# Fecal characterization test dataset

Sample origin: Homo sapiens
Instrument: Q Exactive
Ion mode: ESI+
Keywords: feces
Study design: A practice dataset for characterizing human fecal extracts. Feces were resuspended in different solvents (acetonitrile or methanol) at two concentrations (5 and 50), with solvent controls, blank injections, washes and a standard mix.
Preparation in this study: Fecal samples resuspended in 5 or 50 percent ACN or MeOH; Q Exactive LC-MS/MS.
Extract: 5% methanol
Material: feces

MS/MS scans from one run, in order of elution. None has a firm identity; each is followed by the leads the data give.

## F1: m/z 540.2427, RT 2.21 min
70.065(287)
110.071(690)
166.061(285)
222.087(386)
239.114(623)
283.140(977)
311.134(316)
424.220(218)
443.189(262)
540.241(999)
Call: Ion C25H35N5NaO7+, likely [M+Na]+ of C25H35N5O7; structure open. Estimated probability 0.90.
Annotated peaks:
  m/z 540.241 C25H35N5NaO7+ precursor
  m/z 443.189 C20H28N4NaO6+
  m/z 311.134 C13H19N4O5+
  m/z 283.140 C12H19N4O4+
  m/z 239.114 C10H15N4O3+
  m/z 222.087 C10H12N3O3+
  m/z 166.061 C7H8N3O2+
  m/z 110.071 C5H8N3+
  m/z 70.065 C4H8N+
Ranked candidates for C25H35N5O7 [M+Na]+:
  0.17 O=C1CCC(C(=O)N2CCCC2C(=O)N2CCCC2C(=O)N2CCCC2C(=O)N2CCCC2C(=O)O)N1 (in silico)
  0.83 other

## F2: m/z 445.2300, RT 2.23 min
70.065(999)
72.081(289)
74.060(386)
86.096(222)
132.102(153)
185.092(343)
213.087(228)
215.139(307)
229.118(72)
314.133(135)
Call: Low-mass fragments fit 132.102 C6H14NO2+, 86.096 C5H12N+, 74.060 C3H8NO+, 72.081 C4H10N+, 70.065 C4H8N+. Often a marker: 86.096 (leucine or isoleucine immonium), 70.065 (proline immonium); isomers are possible. Candidate ion formulas, none certain: C17H38N2O9P+ (score 0.11, explains 92%).

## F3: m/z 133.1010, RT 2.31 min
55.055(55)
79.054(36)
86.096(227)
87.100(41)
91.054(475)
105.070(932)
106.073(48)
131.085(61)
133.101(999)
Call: Mass differences fit C2H4 to 105.070, C3H6 to 91.054. Low-mass fragments fit 131.085 C10H11+, 105.070 C8H9+, 91.054 C7H7+, 55.055 C4H7+. Often a marker: 91.054 (benzyl or tropylium); isomers are possible.

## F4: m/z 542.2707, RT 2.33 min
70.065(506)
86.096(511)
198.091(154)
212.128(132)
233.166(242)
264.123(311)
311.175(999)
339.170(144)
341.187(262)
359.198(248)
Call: Low-mass fragments fit 86.096 C5H12N+, 70.065 C4H8N+. Often a marker: 86.096 (leucine or isoleucine immonium), 70.065 (proline immonium); isomers are possible.

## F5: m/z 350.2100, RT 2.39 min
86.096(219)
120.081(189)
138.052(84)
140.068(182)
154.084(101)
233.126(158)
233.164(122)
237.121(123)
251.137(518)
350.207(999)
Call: Low-mass fragments fit 120.081 C8H10N+, 86.096 C5H12N+. Often a marker: 120.081 (phenylalanine immonium), 86.096 (leucine or isoleucine immonium); isomers are possible.

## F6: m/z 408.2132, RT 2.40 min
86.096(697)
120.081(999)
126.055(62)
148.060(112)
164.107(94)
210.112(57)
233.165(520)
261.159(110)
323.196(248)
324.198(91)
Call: Tentatively Leu-Phe-Glu, CC(C)CC(N)C(=O)NC(Cc1ccccc1)C(=O)NC(CCC(=O)O)C(=O)O or a related isomer (C20H29N3O6, [M+H]+). Estimated probability 0.52.
Annotated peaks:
  m/z 323.196 C17H27N2O4+
  m/z 261.159 C15H21N2O2+
  m/z 233.165 C14H21N2O+
  m/z 210.112 C11H16NO3+
  m/z 164.107 C10H14NO+
  m/z 148.060 C5H10NO4+
  m/z 126.055 C6H8NO2+
  m/z 120.081 C8H10N+
  m/z 86.096 C5H12N+

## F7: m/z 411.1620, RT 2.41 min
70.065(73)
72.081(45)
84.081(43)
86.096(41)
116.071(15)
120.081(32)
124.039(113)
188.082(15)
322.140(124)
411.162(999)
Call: Ion formula probably C16H23N6O7+. Another ion of the same compound would help confirm this. Estimated probability 0.86.
Annotated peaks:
  m/z 411.162 C16H23N6O7+ precursor
  m/z 322.140 C15H20N3O5+
  m/z 188.082 C10H10N3O+
  m/z 124.039 C6H6NO2+
  m/z 120.081 C8H10N+
  m/z 116.071 C5H10NO2+
  m/z 86.096 C5H12N+
  m/z 84.081 C5H10N+
  m/z 72.081 C4H10N+
  m/z 70.065 C4H8N+

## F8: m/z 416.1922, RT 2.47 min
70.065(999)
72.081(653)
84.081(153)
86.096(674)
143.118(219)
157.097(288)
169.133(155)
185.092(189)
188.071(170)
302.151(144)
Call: Candidate ion formulas, none certain: C20H26N5O5+ (score 0.53, explains 93%). The first would be C20H25N5O5 as [M+H]+. If C20H26N5O5+: peaks explained: 188.071 C11H10NO2+, 185.092 C8H13N2O3+, 169.133 C9H17N2O+, 157.097 C7H13N2O2+, 143.118 C7H15N2O+, 86.096 C5H12N+, 84.081 C5H10N+, 72.081 C4H10N+, 70.065 C4H8N+.
